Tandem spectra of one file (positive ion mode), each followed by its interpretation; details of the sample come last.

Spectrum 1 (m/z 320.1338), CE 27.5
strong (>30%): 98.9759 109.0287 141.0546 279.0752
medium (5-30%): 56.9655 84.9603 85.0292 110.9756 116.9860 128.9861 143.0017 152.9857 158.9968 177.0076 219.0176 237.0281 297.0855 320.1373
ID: The ion is C13H22NO8+. Much of the strong signal is not assigned to this ion.

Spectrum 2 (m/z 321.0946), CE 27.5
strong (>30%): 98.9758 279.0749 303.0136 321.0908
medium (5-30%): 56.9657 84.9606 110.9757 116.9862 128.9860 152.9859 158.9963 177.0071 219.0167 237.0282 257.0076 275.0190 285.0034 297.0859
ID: Likely calcium adduct ion: CaC8H22N2O7Na+. Estimated probability 0.52.

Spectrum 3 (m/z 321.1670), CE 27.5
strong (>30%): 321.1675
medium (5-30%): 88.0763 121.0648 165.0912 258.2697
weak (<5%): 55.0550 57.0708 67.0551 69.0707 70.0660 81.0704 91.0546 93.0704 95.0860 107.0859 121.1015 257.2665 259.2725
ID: By mass alone: 121.1015 C9H13+, 121.0648 C8H9O+, 107.0859 C8H11+, 95.0860 C7H11+, 93.0704 C7H9+, 91.0546 C7H7+, 88.0763 C4H10NO+, 81.0704 C6H9+. Often a marker: 91.0546 (benzyl or tropylium); isomers are possible. Formula: undetermined. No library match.

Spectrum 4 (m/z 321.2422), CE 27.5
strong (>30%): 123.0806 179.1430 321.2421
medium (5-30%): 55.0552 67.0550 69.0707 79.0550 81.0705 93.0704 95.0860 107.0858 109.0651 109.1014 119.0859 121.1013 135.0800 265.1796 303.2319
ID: Tentatively the lipid FA 20:4;O (C20H32O3, [M+H]+). Estimated probability 0.52.
Peaks: 55.0552 = C4H7+; 67.0550 = C5H7+; 69.0707 = C5H9+; 79.0550 = C6H7+; 81.0705 = C6H9+; 93.0704 = C7H9+; 95.0860 = C7H11+; 107.0858 = C8H11+; 109.0651 = C7H9O+; 109.1014 = C8H13+; 119.0859 = C9H11+; 121.1013 = C9H13+; 123.0806 = C8H11O+; 135.0800 = C9H11O+; 179.1430 = C12H19O+; 265.1796 = C16H25O3+; 303.2319 = C20H31O2+; 321.2421 = C20H33O3+ precursor

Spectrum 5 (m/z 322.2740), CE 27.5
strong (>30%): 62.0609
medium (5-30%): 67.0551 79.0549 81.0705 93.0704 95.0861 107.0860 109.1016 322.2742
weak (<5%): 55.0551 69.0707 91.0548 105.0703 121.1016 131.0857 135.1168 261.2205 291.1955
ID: Tentatively the lipid NAE 18:3 (C20H35NO2, [M+H]+). Estimated probability 0.98.
Peaks: 55.0551 = C4H7+; 62.0609 = C2H8NO+; 67.0551 = C5H7+; 69.0707 = C5H9+; 79.0549 = C6H7+; 81.0705 = C6H9+; 91.0548 = C7H7+; 93.0704 = C7H9+; 95.0861 = C7H11+; 105.0703 = C8H9+; 107.0860 = C8H11+; 109.1016 = C8H13+; 121.1016 = C9H13+; 135.1168 = C10H15+; 322.2742 = C20H36NO2+ precursor

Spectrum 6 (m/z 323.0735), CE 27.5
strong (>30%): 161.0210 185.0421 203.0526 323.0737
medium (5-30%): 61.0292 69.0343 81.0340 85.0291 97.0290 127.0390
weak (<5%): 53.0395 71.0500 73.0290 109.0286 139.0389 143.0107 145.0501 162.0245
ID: Tentatively Benzoic acid + 1O, O-Hex, O=C(O)c1ccccc1OC1OC(CO)C(O)C(O)C1O or a related isomer (C13H16O8, [M+Na]+). Estimated probability 0.54.
Peaks: 61.0292 = C2H5O2+; 69.0343 = C4H5O+; 81.0340 = C5H5O+; 85.0291 = C4H5O2+; 97.0290 = C5H5O2+; 109.0286 = C6H5O2+; 127.0390 = C6H7O3+; 139.0389 = C7H7O3+; 161.0210 = C7H6NaO3+; 185.0421 = C6H10NaO5+; 203.0526 = C6H12NaO6+; 323.0737 = C13H16NaO8+ precursor
Structure candidates for C13H16O8 [M+Na]+, most likely first: Benzoic acid + 1O, O-Hex, O=C(O)c1ccccc1OC1OC(CO)C(O)C(O)C1O, p=0.13; glucosyl salicylate, O=C(OC1OC(CO)C(O)C(O)C1O)c1ccccc1O, p=0.06; something else, p=0.81

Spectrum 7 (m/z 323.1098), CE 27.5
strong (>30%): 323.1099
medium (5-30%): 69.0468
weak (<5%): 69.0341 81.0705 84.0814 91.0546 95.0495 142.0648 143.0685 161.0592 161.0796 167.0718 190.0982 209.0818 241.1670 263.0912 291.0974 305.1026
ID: By mass alone: 142.0648 C10H8N+, 95.0495 C6H7O+, 91.0546 C7H7+, 84.0814 C5H10N+, 81.0705 C6H9+, 69.0341 C4H5O+. Formula: undetermined. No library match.

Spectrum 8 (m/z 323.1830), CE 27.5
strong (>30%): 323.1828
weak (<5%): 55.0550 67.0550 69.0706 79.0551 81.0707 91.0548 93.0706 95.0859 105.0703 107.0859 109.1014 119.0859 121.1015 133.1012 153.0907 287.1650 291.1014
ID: By mass alone: 133.1012 C10H13+, 121.1015 C9H13+, 119.0859 C9H11+, 109.1014 C8H13+, 107.0859 C8H11+, 105.0703 C8H9+, 95.0859 C7H11+, 93.0706 C7H9+, 91.0548 C7H7+. Often a marker: 91.0548 (benzyl or tropylium); isomers are possible. Formula: undetermined. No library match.

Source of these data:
Source given for the study: Callistemon rigidus
Mass spectrometer: Q Exactive
Title: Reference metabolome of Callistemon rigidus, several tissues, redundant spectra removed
